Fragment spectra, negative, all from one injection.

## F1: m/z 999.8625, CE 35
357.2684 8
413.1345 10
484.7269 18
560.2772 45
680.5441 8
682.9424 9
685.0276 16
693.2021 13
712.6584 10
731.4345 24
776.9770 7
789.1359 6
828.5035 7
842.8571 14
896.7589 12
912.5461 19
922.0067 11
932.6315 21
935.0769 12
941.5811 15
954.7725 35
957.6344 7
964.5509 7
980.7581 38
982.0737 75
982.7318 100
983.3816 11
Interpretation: Best ion formula, uncertain: C63H115O8-. A better scan would help confirm this. Much of the strong signal is not assigned to this ion. RT = 5965 s

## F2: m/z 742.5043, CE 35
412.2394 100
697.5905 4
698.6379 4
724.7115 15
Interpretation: Formula candidates: C40H73NO9P- (score 0.27, explains 43%); C47H68NO6- (score 0.21, explains 40%). RT = 5986 s

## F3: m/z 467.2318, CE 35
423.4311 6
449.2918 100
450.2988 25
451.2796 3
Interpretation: Best ion formula, uncertain: C21H39O9S-. Much of the strong signal is not assigned to this ion. RT = 5964 s

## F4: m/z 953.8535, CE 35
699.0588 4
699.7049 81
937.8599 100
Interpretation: Best ion formula, uncertain: C62H113O6-. RT = 5980 s

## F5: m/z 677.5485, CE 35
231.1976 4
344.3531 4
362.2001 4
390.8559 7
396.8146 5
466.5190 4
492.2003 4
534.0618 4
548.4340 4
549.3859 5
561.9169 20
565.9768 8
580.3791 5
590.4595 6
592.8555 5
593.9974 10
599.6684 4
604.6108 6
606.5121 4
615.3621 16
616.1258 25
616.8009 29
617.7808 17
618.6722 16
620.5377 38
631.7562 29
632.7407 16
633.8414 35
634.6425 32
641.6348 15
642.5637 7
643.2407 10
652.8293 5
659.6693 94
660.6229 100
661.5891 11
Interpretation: Likely inorganic or metal-containing ion. RT = 5981 s

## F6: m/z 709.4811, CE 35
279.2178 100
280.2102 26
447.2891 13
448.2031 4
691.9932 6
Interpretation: Tentatively CCCCCC=CCC=CCCCCCCCC(=O)OCC(COP(=O)(O)OC)OC(=O)CCCCCCCC=CCC=CCCCCC or a related isomer (C40H71O8P, [M-H]-). A better scan would help confirm this. RT = 5930 s.
Possible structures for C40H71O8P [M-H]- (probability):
- CCCCC=CCC=CCCCCCCCC(=O)OCC(COP(=O)(O)OCC)OC(=O)CCCCCCCC=CCC=CCCCCC, p=7%
- CCCCCC=CCC=CCCCCCCCC(=O)OCC(COP(=O)(O)OC)OC(=O)CCCCCCCC=CCC=CCCCCC, p=3%
- none of these, p=90%
Fragment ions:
- 279.2178: C14H31O5-
- 447.2891: C23H44O6P-

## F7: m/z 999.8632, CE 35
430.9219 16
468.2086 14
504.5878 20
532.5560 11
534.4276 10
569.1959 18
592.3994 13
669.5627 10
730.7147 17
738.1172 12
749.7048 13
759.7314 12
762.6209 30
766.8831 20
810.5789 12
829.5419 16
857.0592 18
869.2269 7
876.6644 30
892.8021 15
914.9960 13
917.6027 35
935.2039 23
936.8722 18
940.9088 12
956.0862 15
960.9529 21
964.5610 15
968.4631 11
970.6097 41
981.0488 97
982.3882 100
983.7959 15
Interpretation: Best ion formula, uncertain: C63H115O8-. A better scan would help confirm this. Much of the strong signal is not assigned to this ion. RT = 5926 s

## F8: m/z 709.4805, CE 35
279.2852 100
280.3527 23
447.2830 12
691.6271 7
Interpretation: Best ion formula, uncertain: C40H70O8P-. A better scan would help confirm this. Much of the strong signal is not assigned to this ion. RT = 5933 s

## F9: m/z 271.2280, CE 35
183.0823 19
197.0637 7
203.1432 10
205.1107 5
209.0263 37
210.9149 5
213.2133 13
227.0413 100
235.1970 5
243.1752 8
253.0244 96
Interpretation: Best ion formula, uncertain: C16H31O3-. A better scan would help confirm this. Much of the strong signal is not assigned to this ion. RT = 5928 s

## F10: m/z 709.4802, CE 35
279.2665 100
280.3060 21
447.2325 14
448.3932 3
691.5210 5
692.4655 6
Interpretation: Best ion formula, uncertain: C40H70O8P-. A better scan would help confirm this. RT = 5985 s

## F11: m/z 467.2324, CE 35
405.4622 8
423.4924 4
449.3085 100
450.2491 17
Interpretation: Best ion formula, uncertain: C21H39O9S-. Much of the strong signal is not assigned to this ion. RT = 5969 s

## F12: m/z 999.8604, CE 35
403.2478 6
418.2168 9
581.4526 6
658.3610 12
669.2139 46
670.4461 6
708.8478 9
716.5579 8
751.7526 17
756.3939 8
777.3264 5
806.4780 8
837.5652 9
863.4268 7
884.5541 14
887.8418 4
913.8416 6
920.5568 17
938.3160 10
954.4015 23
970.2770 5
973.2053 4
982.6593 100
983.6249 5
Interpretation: Best ion formula, uncertain: C63H115O8-. Much of the strong signal is not assigned to this ion. RT = 5978 s

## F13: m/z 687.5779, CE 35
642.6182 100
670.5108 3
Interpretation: Likely inorganic or metal-containing ion. RT = 5947 s

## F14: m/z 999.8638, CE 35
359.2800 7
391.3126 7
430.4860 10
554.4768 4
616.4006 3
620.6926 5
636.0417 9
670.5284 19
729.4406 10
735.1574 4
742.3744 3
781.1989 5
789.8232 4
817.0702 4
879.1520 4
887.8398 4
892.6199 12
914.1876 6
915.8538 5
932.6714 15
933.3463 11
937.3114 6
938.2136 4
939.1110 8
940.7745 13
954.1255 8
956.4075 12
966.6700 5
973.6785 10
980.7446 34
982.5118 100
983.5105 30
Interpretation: Best ion formula, uncertain: C63H115O8-. A better scan would help confirm this. Much of the strong signal is not assigned to this ion. RT = 5954 s

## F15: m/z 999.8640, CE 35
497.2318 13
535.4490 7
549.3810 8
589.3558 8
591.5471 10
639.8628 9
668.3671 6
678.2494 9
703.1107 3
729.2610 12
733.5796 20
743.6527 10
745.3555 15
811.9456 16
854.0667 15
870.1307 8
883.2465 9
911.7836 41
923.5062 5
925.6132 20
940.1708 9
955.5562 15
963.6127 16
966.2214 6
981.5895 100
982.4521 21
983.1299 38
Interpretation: Best ion formula, uncertain: C63H115O8-. A better scan would help confirm this. Much of the strong signal is not assigned to this ion. RT = 5976 s

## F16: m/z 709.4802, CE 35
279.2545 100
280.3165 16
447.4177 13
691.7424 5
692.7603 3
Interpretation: Best ion formula, uncertain: C40H70O8P-. A better scan would help confirm this. Much of the strong signal is not assigned to this ion. RT = 5988 s

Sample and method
Acquired on: LTQ-FT (Thermo Fisher Scientific)
This injection: blank injection
Data set: LC-MS analysis of parsley
